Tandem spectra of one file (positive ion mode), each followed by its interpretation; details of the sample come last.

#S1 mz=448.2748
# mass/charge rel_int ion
59.0495 0.03
73.0286 0.04 C3H5O2+
73.0650 0.03
87.0441 1.00 C4H7O2+
89.0597 0.22 C4H9O2+
95.0491 0.04 C6H7O+
113.0596 0.14 C6H9O2+
117.0910 0.03
131.0703 0.14 C6H11O3+
133.0859 0.11
157.0860 0.03
175.0965 0.04 C8H15O4+
177.1122 0.03
219.1228 0.05 C10H19O5+
ID: Best ion formula, uncertain: C18H42NO11+. RT 1.8 min.

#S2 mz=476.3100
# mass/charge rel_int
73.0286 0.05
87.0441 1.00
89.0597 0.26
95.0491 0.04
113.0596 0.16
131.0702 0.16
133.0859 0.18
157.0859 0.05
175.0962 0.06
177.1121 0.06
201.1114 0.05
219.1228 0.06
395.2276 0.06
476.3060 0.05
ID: Ranked ion formulas (unconfirmed): C22H48NNaO6P+, score 0.32. Low-mass fragments fit 131.0702 C6H11O3+, 113.0596 C6H9O2+, 89.0597 C4H9O2+, 87.0441 C4H7O2+. RT 1.8 min.

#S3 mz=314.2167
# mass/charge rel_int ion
59.0496 0.71 C3H7O+
87.0440 0.07 C4H7O2+
89.0597 0.77 C4H9O2+
103.0390 0.02
103.0753 1.00 C5H11O2+ (piece *CCOCCOC)
104.0788 0.03
117.0543 0.07 C5H9O3+
133.0859 0.46
147.1015 0.31 C7H15O3+ (piece *CCOCCOCCOC)
149.0599 0.06 C9H9O2+
177.1119 0.12
209.1383 0.03
253.1641 0.03
297.1900 0.45 C13H29O7+
ID: [M+NH4]+ of C13H28O7, probably hexaethylene glycol monomethyl ether, COCCOCCOCCOCCOCCOCCO. Class: Organooxygen compounds. RT 1.8 min.
Chance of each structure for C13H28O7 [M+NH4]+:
0.78 hexaethylene glycol monomethyl ether, COCCOCCOCCOCCOCCOCCO
0.22 something else

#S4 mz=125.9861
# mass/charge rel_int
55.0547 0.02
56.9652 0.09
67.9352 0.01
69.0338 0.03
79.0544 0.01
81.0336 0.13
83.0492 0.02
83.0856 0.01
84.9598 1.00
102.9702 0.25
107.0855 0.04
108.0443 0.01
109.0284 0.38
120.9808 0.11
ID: Reads as calcium adduct ion (CaC3H4NO2+). RT 1.8 min.

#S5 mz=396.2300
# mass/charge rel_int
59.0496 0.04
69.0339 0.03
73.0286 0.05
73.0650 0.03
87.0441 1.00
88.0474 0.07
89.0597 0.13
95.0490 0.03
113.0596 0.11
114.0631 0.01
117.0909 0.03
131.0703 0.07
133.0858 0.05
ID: Ranked ion formulas (unconfirmed): C21H35NO4P+, score 0.64. The first would be C21H34NO4P as [M+H]+. Low-mass fragments fit 131.0703 C6H11O3+, 89.0597 C4H9O2+, 87.0441 C4H7O2+. RT 1.9 min.

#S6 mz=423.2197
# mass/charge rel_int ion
391.1938 0.94 C16H32NaO9+
392.1973 0.08
423.2200 1.00 precursor
ID: Ion C17H36NaO10+, likely [M+Na]+ of C17H36O10; structure open. This ion alone may not settle the call. RT 1.9 min.

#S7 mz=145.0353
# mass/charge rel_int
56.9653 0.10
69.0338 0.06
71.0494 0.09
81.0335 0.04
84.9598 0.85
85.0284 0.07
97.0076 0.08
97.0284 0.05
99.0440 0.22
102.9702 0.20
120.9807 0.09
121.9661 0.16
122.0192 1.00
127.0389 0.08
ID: Low-mass fragments fit 99.0440 C5H7O2+, 85.0284 C4H5O2+, 71.0494 C4H7O+, 69.0338 C4H5O+. RT 1.9 min.

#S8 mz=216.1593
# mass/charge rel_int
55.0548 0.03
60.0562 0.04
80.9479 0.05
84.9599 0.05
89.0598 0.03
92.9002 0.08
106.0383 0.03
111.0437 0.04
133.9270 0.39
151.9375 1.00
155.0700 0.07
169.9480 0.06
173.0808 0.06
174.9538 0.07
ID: Likely inorganic or metal-containing ion. RT 1.9 min.

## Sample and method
Source given for the study: environmental samples
Instrument: Q Exactive
Preparation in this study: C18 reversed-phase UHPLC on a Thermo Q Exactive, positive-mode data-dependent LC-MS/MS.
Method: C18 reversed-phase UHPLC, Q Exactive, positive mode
Project: EMP 500 Metabolomics
